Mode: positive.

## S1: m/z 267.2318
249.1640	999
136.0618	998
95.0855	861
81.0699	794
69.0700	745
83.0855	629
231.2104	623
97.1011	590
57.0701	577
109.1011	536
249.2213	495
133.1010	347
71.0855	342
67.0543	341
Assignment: Composition C17H31O2+; not identified further. Observed at 8.7 min.
Peak formulas, by exact mass: m/z 57.0701 C4H9+ | m/z 67.0543 C5H7+ | m/z 69.0700 C5H9+ | m/z 71.0855 C5H11+ | m/z 81.0699 C6H9+ | m/z 83.0855 C6H11+ | m/z 95.0855 C7H11+ | m/z 97.1011 C7H13+ | m/z 109.1011 C8H13+ | m/z 133.1010 C10H13+ | m/z 231.2104 C17H27+ | m/z 249.2213 C17H29O+

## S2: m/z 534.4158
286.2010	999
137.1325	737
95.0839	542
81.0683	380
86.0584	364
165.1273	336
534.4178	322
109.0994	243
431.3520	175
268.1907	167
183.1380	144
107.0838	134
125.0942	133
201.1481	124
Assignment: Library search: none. No formula scored well. Small ions: 165.1273 C11H17O+, 137.1325 C10H17+. Observed at 8.8 min.

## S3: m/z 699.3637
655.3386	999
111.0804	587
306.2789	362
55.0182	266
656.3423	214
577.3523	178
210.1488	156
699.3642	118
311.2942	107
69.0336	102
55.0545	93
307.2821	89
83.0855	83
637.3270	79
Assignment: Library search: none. Tentative formulas, best first: C41H51N2O8+, score 0.09. Small ions: 111.0804 C7H11O+, 83.0855 C6H11+, 69.0336 C4H5O+, 55.0545 C4H7+, 55.0182 C3H3O+. Observed at 8.9 min.

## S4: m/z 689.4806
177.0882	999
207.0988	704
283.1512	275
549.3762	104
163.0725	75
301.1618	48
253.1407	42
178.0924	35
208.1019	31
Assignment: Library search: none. No formula scored well. Observed at 9.1 min.

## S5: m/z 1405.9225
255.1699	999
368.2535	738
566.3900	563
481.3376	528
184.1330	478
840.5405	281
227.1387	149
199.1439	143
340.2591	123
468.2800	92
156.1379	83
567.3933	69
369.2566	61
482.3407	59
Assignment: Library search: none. No formula scored well. Small ions: 156.1379 C9H18NO+. Observed at 9.1 min.

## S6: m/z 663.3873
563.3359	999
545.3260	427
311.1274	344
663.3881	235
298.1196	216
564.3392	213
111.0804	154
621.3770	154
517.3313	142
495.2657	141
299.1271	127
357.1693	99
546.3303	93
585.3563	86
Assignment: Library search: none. No formula scored well. Neutral losses: C2H2O to 621.3770, C6H10O4 to 517.3313. Small ions: 111.0804 C7H11O+. Observed at 9.1 min.

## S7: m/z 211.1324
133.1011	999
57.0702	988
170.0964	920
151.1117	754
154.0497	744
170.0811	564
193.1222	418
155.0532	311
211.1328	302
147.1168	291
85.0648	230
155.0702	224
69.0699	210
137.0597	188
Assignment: Likely formula C12H18O3 ([M+H]+, ion C12H19O3+). Observed at 9.1 min.
Ranked candidates for C12H18O3 [M+H]+: Jasmonic acid, CCC=CCC1C(=O)CCC1CC(=O)O, p=19% | other, p=81%
Peak formulas, by exact mass: m/z 57.0702 C4H9+ | m/z 69.0699 C5H9+ | m/z 85.0648 C5H9O+ | m/z 133.1011 C10H13+ | m/z 137.0597 C8H9O2+ | m/z 147.1168 C11H15+ | m/z 151.1117 C10H15O+ | m/z 155.0702 C8H11O3+ | m/z 193.1222 C12H17O2+ | m/z 211.1328 precursor

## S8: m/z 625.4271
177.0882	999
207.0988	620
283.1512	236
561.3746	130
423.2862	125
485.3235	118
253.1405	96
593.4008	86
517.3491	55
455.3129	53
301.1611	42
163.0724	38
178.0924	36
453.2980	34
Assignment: Tentative composition C31H57N6O7+. Another ion of the same compound would help confirm this. Observed at 9.1 min.
Peak formulas, by exact mass: m/z 177.0882 C7H9N6+ | m/z 207.0988 C8H11N6O+ | m/z 253.1405 C10H17N6O2+ | m/z 283.1512 C11H19N6O3+ | m/z 301.1611 C11H21N6O4+ | m/z 423.2862 C23H39N2O5+ | m/z 455.3129 C24H43N2O6+ | m/z 485.3235 C25H45N2O7+ | m/z 561.3746 C29H49N6O5+ | m/z 593.4008 C30H53N6O6+

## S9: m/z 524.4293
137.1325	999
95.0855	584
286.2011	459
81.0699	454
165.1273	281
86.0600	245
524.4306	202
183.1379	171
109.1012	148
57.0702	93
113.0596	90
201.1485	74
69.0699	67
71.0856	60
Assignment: Likely formula C31H57NO5 ([M+H]+, ion C31H58NO5+). Observed at 9.2 min.
Peak formulas, by exact mass: m/z 57.0702 C4H9+ | m/z 69.0699 C5H9+ | m/z 71.0856 C5H11+ | m/z 81.0699 C6H9+ | m/z 86.0600 C4H8NO+ | m/z 95.0855 C7H11+ | m/z 109.1012 C8H13+ | m/z 113.0596 C6H9O2+ | m/z 137.1325 C10H17+ | m/z 165.1273 C11H17O+ | m/z 183.1379 C11H19O2+ | m/z 201.1485 C11H21O3+ | m/z 286.2011 C15H28NO4+ | m/z 524.4306 precursor

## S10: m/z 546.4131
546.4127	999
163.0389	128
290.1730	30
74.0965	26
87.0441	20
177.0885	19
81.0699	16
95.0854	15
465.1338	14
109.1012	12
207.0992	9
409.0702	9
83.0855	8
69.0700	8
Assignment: Tentative composition C31H57NNaO5+. Another ion of the same compound would help confirm this. Observed at 9.2 min.
Peak formulas, by exact mass: m/z 69.0700 C5H9+ | m/z 74.0965 C4H12N+ | m/z 81.0699 C6H9+ | m/z 83.0855 C6H11+ | m/z 87.0441 C4H7O2+ | m/z 95.0854 C7H11+ | m/z 109.1012 C8H13+ | m/z 163.0389 C9H7O3+ | m/z 177.0885 C9H14NaO2+ | m/z 207.0992 C10H16NaO3+ | m/z 290.1730 C15H25NNaO3+ | m/z 546.4127 precursor

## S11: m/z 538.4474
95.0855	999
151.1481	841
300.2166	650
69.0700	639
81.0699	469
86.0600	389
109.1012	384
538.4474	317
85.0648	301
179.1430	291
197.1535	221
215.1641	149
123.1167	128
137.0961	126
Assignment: Tentative composition C32H60NO5+. A better scan would help confirm this. Observed at 9.5 min.
Peak formulas, by exact mass: m/z 69.0700 C5H9+ | m/z 81.0699 C6H9+ | m/z 85.0648 C5H9O+ | m/z 95.0855 C7H11+ | m/z 109.1012 C8H13+ | m/z 123.1167 C9H15+ | m/z 137.0961 C9H13O+ | m/z 151.1481 C11H19+ | m/z 179.1430 C12H19O+ | m/z 197.1535 C12H21O2+ | m/z 215.1641 C12H23O3+ | m/z 300.2166 C16H30NO4+ | m/z 538.4474 precursor

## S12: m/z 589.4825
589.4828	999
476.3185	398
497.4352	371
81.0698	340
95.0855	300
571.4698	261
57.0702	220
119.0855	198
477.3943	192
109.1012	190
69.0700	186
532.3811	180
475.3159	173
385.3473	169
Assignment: Tentative composition C37H65O5+. Observed at 10.7 min.
Peak formulas, by exact mass: m/z 57.0702 C4H9+ | m/z 69.0700 C5H9+ | m/z 81.0698 C6H9+ | m/z 95.0855 C7H11+ | m/z 109.1012 C8H13+ | m/z 119.0855 C9H11+ | m/z 385.3473 C27H45O+ | m/z 477.3943 C30H53O4+ | m/z 497.4352 C34H57O2+ | m/z 571.4698 C37H63O4+ | m/z 589.4828 precursor

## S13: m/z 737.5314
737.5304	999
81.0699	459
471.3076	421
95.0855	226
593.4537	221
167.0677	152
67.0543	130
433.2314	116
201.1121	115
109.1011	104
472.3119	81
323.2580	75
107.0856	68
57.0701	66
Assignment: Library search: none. Tentative formulas, best first: C41H73N2O9+, score 0.33. Small ions: 109.1011 C8H13+, 107.0856 C8H11+, 95.0855 C7H11+, 81.0699 C6H9+, 67.0543 C5H7+, 57.0701 C4H9+. Observed at 11.1 min.

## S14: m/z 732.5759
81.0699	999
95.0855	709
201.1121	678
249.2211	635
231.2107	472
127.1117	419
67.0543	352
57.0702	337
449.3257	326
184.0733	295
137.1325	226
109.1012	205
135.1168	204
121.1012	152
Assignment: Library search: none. Tentative formulas, best first: C44H78NO7+, score 0.76. Top candidate: [M+H]+ of C44H77NO7. Assuming C44H78NO7+: peaks explained: 449.3257 C27H45O5+, 249.2211 C17H29O+, 231.2107 C17H27+, 201.1121 C10H17O4+, 137.1325 C10H17+, 135.1168 C10H15+, 127.1117 C8H15O+, 109.1012 C8H13+, 95.0855 C7H11+, 81.0699 C6H9+, 67.0543 C5H7+, 57.0702 C4H9+. Observed at 11.1 min.

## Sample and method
Organism: Alternaria
MS platform: Q Exactive
This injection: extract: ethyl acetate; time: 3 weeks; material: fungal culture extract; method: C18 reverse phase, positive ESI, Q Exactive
Title: Chemical and Genetic Fungal Diversity
